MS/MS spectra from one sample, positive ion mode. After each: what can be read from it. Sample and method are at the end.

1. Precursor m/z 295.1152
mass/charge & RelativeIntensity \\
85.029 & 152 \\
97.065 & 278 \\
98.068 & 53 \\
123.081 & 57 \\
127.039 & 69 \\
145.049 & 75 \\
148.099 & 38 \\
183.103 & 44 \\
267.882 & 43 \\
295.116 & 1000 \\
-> Low-mass fragments fit 123.081 C8H11O+, 85.029 C4H5O2+. tR 0.6 min.

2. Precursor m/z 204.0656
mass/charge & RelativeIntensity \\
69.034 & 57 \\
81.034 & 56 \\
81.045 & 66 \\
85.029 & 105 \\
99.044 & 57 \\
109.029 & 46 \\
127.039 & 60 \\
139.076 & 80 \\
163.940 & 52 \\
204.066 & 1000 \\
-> Low-mass fragments fit 109.029 C6H5O2+, 85.029 C4H5O2+, 81.045 C4H5N2+, 81.034 C5H5O+, 69.034 C4H5O+. tR 0.5 min.

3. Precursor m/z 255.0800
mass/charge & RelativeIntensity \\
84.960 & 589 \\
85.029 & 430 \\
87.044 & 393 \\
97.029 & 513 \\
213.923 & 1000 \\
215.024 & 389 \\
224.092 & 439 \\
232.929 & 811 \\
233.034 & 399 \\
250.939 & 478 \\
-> Low-mass fragments fit 87.044 C4H7O2+, 85.029 C4H5O2+. tR 0.5 min.

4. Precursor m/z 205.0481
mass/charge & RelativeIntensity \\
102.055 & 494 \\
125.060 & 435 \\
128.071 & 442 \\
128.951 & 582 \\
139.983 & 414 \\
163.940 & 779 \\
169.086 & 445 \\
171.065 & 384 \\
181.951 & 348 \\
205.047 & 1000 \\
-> Low-mass fragments fit 125.060 C7H9O2+, 102.055 C4H8NO2+. tR 0.6 min.

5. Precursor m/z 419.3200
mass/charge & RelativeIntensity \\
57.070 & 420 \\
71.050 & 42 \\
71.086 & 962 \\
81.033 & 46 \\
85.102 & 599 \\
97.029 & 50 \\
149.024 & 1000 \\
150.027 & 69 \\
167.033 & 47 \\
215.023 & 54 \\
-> Low-mass fragments fit 85.102 C6H13+, 71.086 C5H11+, 57.070 C4H9+. Formula candidates: C23H47O4S+ (score 0.15, explains 86%). tR 0.5 min.

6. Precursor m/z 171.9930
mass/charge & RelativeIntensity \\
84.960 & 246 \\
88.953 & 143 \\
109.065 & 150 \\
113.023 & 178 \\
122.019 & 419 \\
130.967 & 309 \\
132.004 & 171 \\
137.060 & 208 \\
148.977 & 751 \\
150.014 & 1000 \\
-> Reads as inorganic or metal-containing ion. This scan alone may not settle the call. Estimated probability 0.78. tR 0.7 min.

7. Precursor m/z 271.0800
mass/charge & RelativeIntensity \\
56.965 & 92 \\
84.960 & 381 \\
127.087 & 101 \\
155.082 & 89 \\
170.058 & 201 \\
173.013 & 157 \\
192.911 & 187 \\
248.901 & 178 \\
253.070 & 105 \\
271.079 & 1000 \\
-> Mass differences fit H2O to 253.070. tR 0.5 min.

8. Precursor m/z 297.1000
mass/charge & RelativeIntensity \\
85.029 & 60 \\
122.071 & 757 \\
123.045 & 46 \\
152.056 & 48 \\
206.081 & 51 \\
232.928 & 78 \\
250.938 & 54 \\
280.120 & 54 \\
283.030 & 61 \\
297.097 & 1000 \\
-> Low-mass fragments fit 123.045 C7H7O2+, 85.029 C4H5O2+. tR 0.5 min.

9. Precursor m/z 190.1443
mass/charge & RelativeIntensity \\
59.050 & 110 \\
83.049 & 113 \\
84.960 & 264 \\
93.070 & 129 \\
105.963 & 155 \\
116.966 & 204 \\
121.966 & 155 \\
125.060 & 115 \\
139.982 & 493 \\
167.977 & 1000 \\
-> Tentative composition C9H20NO3+. Some main peaks are unassigned, so the spectrum may be mixed. tR 0.6 min.

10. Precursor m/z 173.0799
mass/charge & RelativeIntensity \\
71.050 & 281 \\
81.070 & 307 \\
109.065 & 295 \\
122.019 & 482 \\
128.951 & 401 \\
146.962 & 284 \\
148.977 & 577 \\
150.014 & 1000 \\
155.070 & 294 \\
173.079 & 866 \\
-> Mass differences fit H2O to 155.070, CH2O2 + H2O to 109.065. Low-mass fragments fit 81.070 C6H9+, 71.050 C4H7O+. tR 0.5 min.

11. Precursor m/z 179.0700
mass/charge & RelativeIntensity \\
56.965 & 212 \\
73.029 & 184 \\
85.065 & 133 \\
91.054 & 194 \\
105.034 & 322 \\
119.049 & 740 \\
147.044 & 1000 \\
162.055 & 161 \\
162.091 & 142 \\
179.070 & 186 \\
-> [M+H]+ of C10H10O3; best candidate, uncertain: Methyl 4-hydroxycinnamate, COC(=O)C=Cc1ccc(O)cc1. Estimated probability 0.58. tR 0.5 min.
Fragment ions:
73.029: C3H5O2+
91.054: C7H7+ (loss of C3H4O3)
105.034: C7H5O+ (loss of C3H6O2)
119.049: C8H7O+ (loss of C2H4O2)
147.044: C9H7O2+ (loss of CH4O)
179.070: C10H11O3+ precursor
Ranked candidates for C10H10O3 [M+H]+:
Methyl 4-hydroxycinnamate, COC(=O)C=Cc1ccc(O)cc1 (0.58)
methyl 3-(oxepin-4-yl)prop-2-enoate, COC(=O)C=CC1=CC=COC=C1 (0.13)
methyl (2E,4E)-5-(furan-3-yl)penta-2,4-dienoate, COC(=O)C=CC=Cc1ccoc1 (0.06)
not listed (0.23)

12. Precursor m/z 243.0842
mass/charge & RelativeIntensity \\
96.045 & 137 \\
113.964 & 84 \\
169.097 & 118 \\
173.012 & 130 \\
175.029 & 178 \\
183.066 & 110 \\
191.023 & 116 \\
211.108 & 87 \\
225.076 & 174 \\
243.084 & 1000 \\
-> Unassigned. tR 0.5 min.

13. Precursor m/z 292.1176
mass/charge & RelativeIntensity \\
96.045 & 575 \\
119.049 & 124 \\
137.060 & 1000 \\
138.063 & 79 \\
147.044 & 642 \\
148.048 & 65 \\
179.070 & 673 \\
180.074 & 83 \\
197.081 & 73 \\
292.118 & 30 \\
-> Tentative composition C15H18NO5+. Estimated probability 0.57. tR 0.6 min.
Fragment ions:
96.045: C5H6NO+
119.049: C8H7O+
137.060: C8H9O2+
147.044: C9H7O2+
179.070: C10H11O3+
197.081: C10H13O4+ (loss of C5H5NO)
292.118: C15H18NO5+ precursor

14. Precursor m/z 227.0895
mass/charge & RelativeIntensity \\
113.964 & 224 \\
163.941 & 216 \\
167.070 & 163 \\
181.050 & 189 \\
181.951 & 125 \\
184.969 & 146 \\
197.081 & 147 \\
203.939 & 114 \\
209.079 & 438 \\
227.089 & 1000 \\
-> Tentative composition C9H16NaO5+. This spectrum alone may not be enough to confirm it. tR 0.7 min.

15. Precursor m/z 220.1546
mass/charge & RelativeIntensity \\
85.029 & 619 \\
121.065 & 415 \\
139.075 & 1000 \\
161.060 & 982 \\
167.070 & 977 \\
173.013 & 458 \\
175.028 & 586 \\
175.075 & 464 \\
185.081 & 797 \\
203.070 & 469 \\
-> Tentative composition C10H22NO4+. tR 0.5 min.

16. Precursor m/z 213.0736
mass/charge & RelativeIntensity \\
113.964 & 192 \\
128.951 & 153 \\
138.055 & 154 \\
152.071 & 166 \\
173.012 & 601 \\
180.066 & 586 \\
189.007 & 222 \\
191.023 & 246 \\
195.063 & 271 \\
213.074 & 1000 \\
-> Mass differences fit H2O to 195.063. tR 0.5 min.

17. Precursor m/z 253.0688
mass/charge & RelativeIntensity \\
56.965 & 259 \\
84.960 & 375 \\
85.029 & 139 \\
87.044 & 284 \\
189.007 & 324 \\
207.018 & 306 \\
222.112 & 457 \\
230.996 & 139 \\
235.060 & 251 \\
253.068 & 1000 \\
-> Tentative composition C10H14NaO6+. This scan alone may not settle the call. tR 0.7 min.

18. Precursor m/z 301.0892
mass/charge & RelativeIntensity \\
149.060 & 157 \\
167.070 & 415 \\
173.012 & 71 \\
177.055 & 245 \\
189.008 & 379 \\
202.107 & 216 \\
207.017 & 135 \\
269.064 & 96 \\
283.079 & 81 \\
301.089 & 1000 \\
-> Mass differences fit H2O to 283.079, CH4O to 269.064. tR 0.5 min.

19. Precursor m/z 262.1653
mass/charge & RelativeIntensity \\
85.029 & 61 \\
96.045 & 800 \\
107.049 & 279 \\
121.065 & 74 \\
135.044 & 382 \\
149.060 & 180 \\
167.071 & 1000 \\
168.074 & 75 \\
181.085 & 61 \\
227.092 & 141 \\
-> Tentative composition C12H24NO5+. This spectrum alone may not be enough to confirm it. Estimated probability 0.65. tR 0.6 min.
Fragment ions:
85.029: C4H5O2+
107.049: C7H7O+
121.065: C8H9O+
135.044: C8H7O2+
149.060: C9H9O2+
167.071: C9H11O3+ (loss of C3H13NO2)
181.085: C10H13O3+ (loss of C2H11NO2)

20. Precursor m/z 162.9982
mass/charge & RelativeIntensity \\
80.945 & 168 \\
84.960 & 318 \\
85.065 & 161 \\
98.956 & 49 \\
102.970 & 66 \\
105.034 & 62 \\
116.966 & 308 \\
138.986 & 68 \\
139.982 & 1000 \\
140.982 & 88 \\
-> Reads as inorganic or metal-containing ion. Estimated probability 0.80. tR 0.5 min.

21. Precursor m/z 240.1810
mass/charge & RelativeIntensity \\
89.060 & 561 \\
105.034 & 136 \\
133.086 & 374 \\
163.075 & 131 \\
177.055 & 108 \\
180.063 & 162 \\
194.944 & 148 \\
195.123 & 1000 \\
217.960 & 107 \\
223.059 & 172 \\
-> [M+NH4]+ of C10H22O5; best candidate, uncertain: 3,6,9,12-Tetraoxatetradecan-1-ol, CCOCCOCCOCCOCCO. This scan alone may not settle the call. Estimated probability 0.55. tR 0.6 min.
Fragment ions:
89.060: C4H9O2+
195.123: C8H19O5+ (loss of C2H7N)
Ranked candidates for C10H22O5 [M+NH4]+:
3,6,9,12-Tetraoxatetradecan-1-ol, CCOCCOCCOCCOCCO (0.55)
not listed (0.45)

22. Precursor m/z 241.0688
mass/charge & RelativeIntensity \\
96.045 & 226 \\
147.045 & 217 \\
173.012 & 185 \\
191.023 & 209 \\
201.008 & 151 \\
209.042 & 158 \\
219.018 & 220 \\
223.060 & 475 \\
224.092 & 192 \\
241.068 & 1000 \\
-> Tentative composition C9H14NaO6+. This scan alone may not settle the call. tR 0.5 min.

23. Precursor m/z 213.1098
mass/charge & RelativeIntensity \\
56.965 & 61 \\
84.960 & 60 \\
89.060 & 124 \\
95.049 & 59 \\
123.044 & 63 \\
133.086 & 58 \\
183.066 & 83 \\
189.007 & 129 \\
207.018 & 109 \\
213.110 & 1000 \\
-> Tentative composition C9H18NaO4+. This spectrum alone may not be enough to confirm it. tR 0.6 min.

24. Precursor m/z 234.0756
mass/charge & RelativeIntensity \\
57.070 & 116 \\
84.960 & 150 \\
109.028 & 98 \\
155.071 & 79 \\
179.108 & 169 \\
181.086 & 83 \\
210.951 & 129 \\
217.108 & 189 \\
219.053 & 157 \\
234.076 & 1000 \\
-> Low-mass fragments fit 155.071 C8H11O3+, 57.070 C4H9+. tR 0.6 min.

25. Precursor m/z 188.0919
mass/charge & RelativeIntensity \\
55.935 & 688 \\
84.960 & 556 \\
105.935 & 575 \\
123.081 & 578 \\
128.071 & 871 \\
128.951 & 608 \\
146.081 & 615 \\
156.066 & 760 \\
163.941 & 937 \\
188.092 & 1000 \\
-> Tentative composition C8H14NO4+. Estimated probability 0.59. tR 0.7 min.
Fragment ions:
128.071: C6H10NO2+ (loss of C2H4O2)
146.081: C6H12NO3+ (loss of C2H2O)
156.066: C7H10NO3+ (loss of CH4O)
188.092: C8H14NO4+ precursor

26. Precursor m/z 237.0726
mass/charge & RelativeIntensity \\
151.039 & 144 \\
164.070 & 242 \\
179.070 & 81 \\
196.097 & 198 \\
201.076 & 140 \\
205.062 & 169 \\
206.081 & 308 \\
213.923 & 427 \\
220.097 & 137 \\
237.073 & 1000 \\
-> Tentative composition C10H14NaO5+. Another ion of the same compound would help confirm this. tR 0.6 min.

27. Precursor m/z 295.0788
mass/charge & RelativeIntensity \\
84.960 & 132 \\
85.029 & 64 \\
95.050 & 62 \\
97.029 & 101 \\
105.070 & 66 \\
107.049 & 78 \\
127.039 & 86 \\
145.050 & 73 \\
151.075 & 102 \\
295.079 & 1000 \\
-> Tentative composition C12H16NaO7+. Another ion of the same compound would help confirm this. Estimated probability 0.86. tR 0.6 min.
Fragment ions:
85.029: C4H5O2+
95.050: C6H7O+
97.029: C5H5O2+
105.070: C8H9+
107.049: C7H7O+
127.039: C6H7O3+
145.050: C6H9O4+
151.075: C9H11O2+
295.079: C12H16NaO7+ precursor

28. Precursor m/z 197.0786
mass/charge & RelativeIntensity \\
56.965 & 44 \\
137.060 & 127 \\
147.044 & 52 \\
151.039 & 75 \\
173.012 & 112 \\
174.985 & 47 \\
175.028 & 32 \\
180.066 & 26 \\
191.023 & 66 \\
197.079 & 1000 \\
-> Ion formula C8H14NaO4+; adduct and structure open. Another ion of the same compound would help confirm this. tR 0.5 min.

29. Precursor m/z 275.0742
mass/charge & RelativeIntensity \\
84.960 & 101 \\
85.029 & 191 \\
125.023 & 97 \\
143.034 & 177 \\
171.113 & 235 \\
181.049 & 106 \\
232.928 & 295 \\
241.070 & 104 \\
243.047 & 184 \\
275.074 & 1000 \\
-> Ion formula C10H12N4NaO4+; adduct and structure open. This scan alone may not settle the call. tR 0.5 min.

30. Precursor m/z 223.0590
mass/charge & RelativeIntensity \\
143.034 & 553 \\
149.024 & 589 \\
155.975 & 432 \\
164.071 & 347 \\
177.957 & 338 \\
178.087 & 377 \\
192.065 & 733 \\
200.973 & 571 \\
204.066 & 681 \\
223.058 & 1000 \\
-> Not annotated. tR 0.5 min.

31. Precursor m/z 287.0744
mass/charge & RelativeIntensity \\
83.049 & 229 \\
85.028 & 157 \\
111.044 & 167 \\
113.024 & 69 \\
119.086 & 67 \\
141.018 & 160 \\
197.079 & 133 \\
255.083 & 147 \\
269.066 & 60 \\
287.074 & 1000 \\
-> Low-mass fragments fit 119.086 C9H11+, 113.024 C5H5O3+, 85.028 C4H5O2+. tR 0.6 min.

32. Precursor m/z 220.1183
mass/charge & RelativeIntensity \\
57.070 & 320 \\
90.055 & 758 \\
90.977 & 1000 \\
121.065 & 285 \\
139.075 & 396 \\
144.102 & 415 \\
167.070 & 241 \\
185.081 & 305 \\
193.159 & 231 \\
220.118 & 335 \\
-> Tentative composition C9H18NO5+. Estimated probability 0.83. tR 0.6 min.
Fragment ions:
57.070: C4H9+
90.055: C3H8NO2+
121.065: C8H9O+ (loss of CH9NO4)
139.075: C8H11O2+ (loss of CH7NO3)
144.102: C7H14NO2+ (loss of C2H4O3)
167.070: C9H11O3+ (loss of 2 H2O + NH3)
185.081: C9H13O4+ (loss of H2O + NH3)
220.118: C9H18NO5+ precursor

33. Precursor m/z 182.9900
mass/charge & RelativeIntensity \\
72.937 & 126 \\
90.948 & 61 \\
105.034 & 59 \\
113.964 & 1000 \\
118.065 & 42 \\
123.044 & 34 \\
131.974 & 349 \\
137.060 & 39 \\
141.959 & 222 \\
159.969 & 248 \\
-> Reads as inorganic or metal-containing ion. Estimated probability 0.80. tR 0.6 min.

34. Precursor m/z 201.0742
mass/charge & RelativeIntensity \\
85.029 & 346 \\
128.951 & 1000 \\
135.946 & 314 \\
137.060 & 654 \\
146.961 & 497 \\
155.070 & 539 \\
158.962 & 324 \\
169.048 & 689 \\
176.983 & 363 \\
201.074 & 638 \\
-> Mass differences fit CH4O to 169.048. Low-mass fragments fit 85.029 C4H5O2+. tR 0.5 min.

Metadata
Acquired on: Q Exactive
Sample: material: bedding; run type: medium control
Dataset: ONR RatStudy
